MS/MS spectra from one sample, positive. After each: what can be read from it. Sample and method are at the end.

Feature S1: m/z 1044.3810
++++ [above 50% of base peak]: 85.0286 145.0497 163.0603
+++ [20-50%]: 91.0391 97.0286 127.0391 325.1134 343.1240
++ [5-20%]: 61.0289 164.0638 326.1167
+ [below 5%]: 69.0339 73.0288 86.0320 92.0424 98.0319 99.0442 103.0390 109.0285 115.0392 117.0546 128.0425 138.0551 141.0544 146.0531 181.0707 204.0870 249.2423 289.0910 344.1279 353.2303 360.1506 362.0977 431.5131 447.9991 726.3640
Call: Small ions: 163.0603 C6H11O5+, 145.0497 C6H9O4+, 127.0391 C6H7O3+, 97.0286 C5H5O2+, 91.0391 C3H7O3+, 85.0286 C4H5O2+, 61.0289 C2H5O2+. Often a marker: 163.0603 (hexose oxonium); isomers are possible. Formula: undetermined. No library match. Retention time: 19 s.

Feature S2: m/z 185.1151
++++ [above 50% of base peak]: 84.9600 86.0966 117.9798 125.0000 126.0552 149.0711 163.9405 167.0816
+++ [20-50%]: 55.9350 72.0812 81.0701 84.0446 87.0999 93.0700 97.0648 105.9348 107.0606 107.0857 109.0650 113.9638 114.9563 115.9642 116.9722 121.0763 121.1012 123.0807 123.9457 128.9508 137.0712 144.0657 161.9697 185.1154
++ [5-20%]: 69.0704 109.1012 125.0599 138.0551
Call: Small ions: 126.0552 C6H8NO2+, 125.0599 C7H9O2+, 109.0650 C7H9O+. Formula: undetermined. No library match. Retention time: 62 s.

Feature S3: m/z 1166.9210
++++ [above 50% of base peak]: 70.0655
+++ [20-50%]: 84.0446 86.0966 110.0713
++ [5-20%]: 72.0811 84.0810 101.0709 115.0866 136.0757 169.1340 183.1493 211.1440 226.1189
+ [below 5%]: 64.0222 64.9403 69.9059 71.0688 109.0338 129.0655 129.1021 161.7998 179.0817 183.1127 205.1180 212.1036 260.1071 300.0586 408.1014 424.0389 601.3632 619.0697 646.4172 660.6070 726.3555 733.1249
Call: Small ions: 115.0866 C5H11N2O+, 110.0713 C5H8N3+, 101.0709 C4H9N2O+, 86.0966 C5H12N+, 84.0810 C5H10N+, 84.0446 C4H6NO+, 72.0811 C4H10N+, 70.0655 C4H8N+. Often a marker: 110.0713 (histidine immonium), 86.0966 (leucine or isoleucine immonium), 84.0446 (glutamate or glutamine fragment); isomers are possible. Formula: undetermined. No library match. Retention time: 237 s.

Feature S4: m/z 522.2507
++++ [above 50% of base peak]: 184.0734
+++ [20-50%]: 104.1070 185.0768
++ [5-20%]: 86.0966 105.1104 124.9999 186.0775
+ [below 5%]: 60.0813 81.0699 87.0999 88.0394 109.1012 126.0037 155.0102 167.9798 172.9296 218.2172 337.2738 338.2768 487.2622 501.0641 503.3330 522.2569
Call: Small ions: 104.1070 C5H14NO+, 86.0966 C5H12N+. Often a marker: 104.1070 (choline); isomers are possible. Formula: undetermined. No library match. Retention time: 292 s.

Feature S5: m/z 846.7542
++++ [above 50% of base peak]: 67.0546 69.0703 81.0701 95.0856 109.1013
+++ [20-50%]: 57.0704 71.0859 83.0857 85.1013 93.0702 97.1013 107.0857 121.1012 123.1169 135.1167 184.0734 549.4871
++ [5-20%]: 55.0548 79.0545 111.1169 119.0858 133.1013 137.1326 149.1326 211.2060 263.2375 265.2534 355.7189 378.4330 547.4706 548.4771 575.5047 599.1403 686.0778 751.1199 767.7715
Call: Small ions: 109.1013 C8H13+, 95.0856 C7H11+, 83.0857 C6H11+, 81.0701 C6H9+, 71.0859 C5H11+, 69.0703 C5H9+, 67.0546 C5H7+, 57.0704 C4H9+. Formula: undetermined. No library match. Retention time: 390 s.

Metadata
Species: Homo sapiens
Mass spectrometer: Q Exactive
Sample metadata: material: human milk
Keywords: Human milk, Breastmilk
